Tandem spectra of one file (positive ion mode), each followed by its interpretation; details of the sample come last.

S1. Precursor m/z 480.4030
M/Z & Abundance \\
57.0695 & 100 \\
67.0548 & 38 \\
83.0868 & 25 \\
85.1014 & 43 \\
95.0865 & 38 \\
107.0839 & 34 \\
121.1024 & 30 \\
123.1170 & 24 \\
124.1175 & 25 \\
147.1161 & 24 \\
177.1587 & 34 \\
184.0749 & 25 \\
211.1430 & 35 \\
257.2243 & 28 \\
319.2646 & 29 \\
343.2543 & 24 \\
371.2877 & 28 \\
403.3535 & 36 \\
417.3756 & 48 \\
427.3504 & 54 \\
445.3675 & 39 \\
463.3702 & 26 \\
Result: Losses from the precursor: H2O + NH3 to 445.3675. Fragments with one fitting formula: 123.1170 C9H15+, 95.0865 C7H11+, 85.1014 C6H13+, 67.0548 C5H7+, 57.0695 C4H9+.

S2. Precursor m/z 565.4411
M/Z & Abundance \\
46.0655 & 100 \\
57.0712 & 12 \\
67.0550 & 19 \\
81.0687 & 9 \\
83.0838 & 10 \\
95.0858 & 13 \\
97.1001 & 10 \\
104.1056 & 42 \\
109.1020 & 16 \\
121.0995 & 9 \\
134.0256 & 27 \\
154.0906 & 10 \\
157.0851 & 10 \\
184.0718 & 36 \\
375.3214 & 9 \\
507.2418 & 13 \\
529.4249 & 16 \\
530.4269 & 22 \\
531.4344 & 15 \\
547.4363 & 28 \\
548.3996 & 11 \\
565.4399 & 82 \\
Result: Fragments with one fitting formula: 109.1020 C8H13+, 97.1001 C7H13+, 95.0858 C7H11+, 67.0550 C5H7+, 46.0655 C2H8N+.

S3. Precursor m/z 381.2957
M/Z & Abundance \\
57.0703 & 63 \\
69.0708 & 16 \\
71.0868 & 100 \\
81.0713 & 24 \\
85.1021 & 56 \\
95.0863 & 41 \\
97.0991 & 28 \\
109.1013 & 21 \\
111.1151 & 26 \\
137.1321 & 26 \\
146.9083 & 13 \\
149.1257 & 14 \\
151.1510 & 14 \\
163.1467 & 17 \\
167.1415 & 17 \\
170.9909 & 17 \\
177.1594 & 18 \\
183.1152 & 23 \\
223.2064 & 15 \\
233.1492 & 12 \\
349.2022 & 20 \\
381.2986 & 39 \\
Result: Fragments with one fitting formula: 137.1321 C10H17+, 109.1013 C8H13+, 95.0863 C7H11+, 85.1021 C6H13+, 69.0708 C5H9+, 57.0703 C4H9+.

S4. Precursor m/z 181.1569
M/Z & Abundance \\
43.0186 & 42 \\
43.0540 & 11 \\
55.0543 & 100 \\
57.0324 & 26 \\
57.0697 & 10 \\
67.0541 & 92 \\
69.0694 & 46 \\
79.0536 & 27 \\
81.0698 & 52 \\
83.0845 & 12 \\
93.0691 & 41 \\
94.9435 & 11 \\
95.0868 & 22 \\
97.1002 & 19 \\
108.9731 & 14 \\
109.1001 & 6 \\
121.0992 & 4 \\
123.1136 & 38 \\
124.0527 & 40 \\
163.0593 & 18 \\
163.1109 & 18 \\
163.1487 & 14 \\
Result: Fragments with one fitting formula: 97.1002 C7H13+, 83.0845 C6H11+, 81.0698 C6H9+, 69.0694 C5H9+, 67.0541 C5H7+, 57.0697 C4H9+, 57.0324 C3H5O+, 55.0543 C4H7+, 43.0540 C3H7+.

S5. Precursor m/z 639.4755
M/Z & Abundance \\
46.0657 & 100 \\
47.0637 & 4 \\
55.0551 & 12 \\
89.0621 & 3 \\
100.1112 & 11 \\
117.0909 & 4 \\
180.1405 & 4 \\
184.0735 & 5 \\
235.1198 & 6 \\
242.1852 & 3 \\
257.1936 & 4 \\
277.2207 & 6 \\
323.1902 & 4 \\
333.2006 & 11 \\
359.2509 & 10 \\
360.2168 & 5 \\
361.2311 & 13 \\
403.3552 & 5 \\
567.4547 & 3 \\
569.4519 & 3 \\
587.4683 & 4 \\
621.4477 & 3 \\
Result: Fragments with one fitting formula: 100.1112 C6H14N+, 55.0551 C4H7+, 46.0657 C2H8N+.

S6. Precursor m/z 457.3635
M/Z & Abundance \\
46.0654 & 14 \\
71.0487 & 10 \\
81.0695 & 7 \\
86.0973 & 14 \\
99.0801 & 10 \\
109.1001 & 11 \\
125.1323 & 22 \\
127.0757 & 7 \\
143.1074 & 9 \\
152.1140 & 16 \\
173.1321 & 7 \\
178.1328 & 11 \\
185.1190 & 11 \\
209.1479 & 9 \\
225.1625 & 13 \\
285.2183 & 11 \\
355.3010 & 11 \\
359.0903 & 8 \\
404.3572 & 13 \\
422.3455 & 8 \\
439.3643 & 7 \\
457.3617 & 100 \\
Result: Fragments with one fitting formula: 173.1321 C13H17+, 143.1074 C8H15O2+, 127.0757 C7H11O2+, 125.1323 C9H17+, 86.0973 C5H12N+, 81.0695 C6H9+, 46.0654 C2H8N+. Commonly read as 86.0973 (leucine or isoleucine immonium), though other structures fit.

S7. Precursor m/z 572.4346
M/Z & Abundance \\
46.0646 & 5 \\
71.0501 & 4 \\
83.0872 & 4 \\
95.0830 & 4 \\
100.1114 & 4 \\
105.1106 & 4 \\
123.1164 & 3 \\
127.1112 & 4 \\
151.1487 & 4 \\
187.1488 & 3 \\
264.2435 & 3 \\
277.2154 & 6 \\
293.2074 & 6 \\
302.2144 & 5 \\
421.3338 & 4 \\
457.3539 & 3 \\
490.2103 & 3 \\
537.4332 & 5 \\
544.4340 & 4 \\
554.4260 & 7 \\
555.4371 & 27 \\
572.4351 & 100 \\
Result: Losses from the precursor: H2O to 554.4260. Fragments with one fitting formula: 151.1487 C11H19+, 123.1164 C9H15+, 100.1114 C6H14N+, 71.0501 C4H7O+, 46.0646 C2H8N+.

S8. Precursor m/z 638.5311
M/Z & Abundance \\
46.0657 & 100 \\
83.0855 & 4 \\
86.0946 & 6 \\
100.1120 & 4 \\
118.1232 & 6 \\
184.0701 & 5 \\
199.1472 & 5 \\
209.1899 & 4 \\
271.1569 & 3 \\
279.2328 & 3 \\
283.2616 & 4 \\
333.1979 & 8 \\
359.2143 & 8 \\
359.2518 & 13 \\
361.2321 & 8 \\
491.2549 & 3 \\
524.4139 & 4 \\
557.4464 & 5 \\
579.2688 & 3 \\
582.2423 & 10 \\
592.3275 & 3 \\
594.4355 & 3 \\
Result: Fragments with one fitting formula: 118.1232 C6H16NO+, 46.0657 C2H8N+.

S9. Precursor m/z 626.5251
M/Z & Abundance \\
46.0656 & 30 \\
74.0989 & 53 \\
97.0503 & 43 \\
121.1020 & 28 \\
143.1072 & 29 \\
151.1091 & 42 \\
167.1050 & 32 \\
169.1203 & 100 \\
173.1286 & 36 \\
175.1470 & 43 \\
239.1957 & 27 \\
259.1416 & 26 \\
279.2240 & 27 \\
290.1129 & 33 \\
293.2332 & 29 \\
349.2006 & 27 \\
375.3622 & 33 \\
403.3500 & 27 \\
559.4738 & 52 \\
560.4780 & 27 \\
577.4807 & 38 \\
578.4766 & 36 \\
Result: Fragments with one fitting formula: 143.1072 C8H15O2+, 121.1020 C9H13+, 46.0656 C2H8N+.

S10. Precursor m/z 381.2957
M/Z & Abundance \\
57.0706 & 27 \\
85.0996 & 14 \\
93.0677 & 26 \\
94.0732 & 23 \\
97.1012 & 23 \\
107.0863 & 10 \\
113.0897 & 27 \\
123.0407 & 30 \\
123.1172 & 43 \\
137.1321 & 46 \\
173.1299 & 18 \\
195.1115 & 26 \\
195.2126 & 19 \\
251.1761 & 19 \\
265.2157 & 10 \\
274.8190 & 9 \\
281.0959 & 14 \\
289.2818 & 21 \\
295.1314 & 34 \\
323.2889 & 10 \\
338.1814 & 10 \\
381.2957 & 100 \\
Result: Fragments with one fitting formula: 137.1321 C10H17+, 123.1172 C9H15+, 107.0863 C8H11+, 97.1012 C7H13+, 57.0706 C4H9+.

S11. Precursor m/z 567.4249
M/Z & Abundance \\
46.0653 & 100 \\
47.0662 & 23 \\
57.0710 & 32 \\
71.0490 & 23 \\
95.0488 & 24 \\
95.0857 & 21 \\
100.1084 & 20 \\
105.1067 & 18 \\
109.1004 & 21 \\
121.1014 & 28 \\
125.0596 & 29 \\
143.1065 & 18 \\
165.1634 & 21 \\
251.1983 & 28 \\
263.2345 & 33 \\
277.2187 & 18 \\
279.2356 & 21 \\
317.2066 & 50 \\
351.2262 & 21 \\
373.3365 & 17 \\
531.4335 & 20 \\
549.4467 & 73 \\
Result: Fragments with one fitting formula: 165.1634 C12H21+, 121.1014 C9H13+, 95.0857 C7H11+, 57.0710 C4H9+, 46.0653 C2H8N+.

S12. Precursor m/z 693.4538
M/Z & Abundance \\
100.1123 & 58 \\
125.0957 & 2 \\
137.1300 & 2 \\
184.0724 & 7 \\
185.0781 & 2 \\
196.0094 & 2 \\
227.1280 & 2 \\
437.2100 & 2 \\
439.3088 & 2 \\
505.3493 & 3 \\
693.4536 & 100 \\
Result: Composition C37H66NaO10+; not identified further. This ion alone may not settle the call.

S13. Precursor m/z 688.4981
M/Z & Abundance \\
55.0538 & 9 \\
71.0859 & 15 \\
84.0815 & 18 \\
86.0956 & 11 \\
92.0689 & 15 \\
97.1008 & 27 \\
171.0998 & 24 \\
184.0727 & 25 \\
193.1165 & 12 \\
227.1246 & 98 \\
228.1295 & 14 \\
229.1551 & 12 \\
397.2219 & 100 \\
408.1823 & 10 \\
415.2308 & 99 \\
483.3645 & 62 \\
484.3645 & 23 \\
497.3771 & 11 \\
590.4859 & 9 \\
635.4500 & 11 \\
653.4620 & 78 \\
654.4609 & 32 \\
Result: Composition C37H70NO10+; not identified further. Class: Glycerolipids. Confidence 0.96.
Annotated peaks: 55.0538 C4H7+ | 71.0859 C5H11+ | 97.1008 C7H13+ | 184.0727 C9H12O4+• | 415.2308 C21H35O8+ | 483.3645 C28H51O6+ | 484.3645 C27H50NO6+ | 635.4500 C37H63O8+ | 653.4620 C37H65O9+ | 654.4609 C36H64NO9+

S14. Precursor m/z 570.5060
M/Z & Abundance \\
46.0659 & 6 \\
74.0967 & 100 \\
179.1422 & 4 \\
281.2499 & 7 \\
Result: Fragments with one fitting formula: 74.0967 C4H12N+, 46.0659 C2H8N+.

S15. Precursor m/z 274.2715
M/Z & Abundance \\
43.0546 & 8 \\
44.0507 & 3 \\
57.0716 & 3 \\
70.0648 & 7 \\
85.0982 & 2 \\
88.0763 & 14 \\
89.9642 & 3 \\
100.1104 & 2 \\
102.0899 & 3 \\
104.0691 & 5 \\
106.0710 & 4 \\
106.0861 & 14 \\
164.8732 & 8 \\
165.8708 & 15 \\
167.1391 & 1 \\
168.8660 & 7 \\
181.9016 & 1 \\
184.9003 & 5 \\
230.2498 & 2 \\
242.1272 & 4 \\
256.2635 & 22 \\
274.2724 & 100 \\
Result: Fragments with one fitting formula: 70.0648 C4H8N+, 43.0546 C3H7+. Commonly read as 70.0648 (proline immonium), though other structures fit.

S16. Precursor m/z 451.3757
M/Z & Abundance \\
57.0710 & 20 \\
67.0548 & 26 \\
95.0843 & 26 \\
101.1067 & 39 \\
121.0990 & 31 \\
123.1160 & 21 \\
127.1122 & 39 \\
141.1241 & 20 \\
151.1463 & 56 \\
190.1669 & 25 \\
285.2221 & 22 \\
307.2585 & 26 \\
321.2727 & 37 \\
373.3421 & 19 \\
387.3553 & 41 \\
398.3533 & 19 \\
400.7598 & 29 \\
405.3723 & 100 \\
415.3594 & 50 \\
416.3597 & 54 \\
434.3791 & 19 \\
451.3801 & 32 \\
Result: Fragments with one fitting formula: 127.1122 C8H15O+, 101.1067 C5H13N2+, 67.0548 C5H7+, 57.0710 C4H9+.

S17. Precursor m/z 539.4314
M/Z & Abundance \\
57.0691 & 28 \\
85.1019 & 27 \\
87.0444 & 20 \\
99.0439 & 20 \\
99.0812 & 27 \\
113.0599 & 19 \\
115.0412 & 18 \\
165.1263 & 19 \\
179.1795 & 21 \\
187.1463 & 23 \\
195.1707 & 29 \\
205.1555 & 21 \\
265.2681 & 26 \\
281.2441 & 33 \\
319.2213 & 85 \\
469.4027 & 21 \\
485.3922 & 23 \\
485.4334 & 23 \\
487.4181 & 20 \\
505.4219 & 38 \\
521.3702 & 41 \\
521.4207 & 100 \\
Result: Losses from the precursor: H2O to 521.4207. Fragments with one fitting formula: 99.0812 C6H11O+, 87.0444 C4H7O2+, 85.1019 C6H13+, 57.0691 C4H9+.

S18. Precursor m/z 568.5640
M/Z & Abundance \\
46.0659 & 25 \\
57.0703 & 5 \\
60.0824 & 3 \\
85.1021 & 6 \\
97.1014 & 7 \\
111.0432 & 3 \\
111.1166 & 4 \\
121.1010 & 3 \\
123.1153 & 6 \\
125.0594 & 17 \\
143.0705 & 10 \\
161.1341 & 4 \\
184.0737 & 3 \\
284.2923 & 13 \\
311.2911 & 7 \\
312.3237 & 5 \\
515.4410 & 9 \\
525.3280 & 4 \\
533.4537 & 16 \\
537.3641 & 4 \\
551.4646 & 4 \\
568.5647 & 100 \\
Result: Fragments with one fitting formula: 121.1010 C9H13+, 111.1166 C8H15+, 97.1014 C7H13+, 85.1021 C6H13+, 57.0703 C4H9+, 46.0659 C2H8N+.

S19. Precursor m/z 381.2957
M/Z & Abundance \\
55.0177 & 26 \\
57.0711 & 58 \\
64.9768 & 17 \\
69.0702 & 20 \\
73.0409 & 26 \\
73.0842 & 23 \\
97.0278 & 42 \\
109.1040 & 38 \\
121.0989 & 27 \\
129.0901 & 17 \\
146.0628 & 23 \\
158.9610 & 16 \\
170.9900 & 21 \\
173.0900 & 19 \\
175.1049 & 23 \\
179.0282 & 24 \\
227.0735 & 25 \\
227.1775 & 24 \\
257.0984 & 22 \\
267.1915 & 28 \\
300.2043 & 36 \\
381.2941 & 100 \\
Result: Fragments with one fitting formula: 69.0702 C5H9+, 55.0177 C3H3O+.

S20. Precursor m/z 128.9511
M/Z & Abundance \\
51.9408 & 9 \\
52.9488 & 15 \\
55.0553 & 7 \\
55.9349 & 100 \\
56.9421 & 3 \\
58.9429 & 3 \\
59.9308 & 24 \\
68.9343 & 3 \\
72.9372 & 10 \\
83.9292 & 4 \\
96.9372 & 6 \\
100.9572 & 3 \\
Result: Reads as inorganic or metal-containing ion. Confidence 0.80.

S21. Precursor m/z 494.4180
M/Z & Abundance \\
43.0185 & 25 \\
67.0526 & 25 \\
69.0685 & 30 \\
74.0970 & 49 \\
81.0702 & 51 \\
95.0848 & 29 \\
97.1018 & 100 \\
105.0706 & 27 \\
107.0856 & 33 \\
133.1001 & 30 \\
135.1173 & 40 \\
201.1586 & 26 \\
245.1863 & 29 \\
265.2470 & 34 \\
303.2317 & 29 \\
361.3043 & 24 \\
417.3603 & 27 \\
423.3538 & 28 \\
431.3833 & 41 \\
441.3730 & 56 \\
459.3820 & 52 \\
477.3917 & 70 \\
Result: Losses from the precursor: NH3 to 477.3917, H2O + NH3 to 459.3820. Fragments with one fitting formula: 135.1173 C10H15+, 107.0856 C8H11+, 105.0706 C8H9+, 97.1018 C7H13+, 81.0702 C6H9+, 74.0970 C4H12N+, 43.0185 C2H3O+.

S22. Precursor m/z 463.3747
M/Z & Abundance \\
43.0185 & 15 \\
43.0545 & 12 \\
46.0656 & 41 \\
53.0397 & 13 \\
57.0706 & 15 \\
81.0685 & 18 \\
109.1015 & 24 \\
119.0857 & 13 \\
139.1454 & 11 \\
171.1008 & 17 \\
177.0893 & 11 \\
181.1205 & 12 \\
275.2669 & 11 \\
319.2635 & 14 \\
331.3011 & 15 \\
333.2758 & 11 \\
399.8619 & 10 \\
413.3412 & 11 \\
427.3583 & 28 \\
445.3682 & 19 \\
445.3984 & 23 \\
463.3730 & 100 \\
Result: Fragments with one fitting formula: 119.0857 C9H11+, 109.1015 C8H13+, 57.0706 C4H9+, 53.0397 C4H5+, 46.0656 C2H8N+, 43.0545 C3H7+, 43.0185 C2H3O+.

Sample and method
Source: Homo sapiens
Acquired on: 6545 Q-TOF LC/MS
Dataset: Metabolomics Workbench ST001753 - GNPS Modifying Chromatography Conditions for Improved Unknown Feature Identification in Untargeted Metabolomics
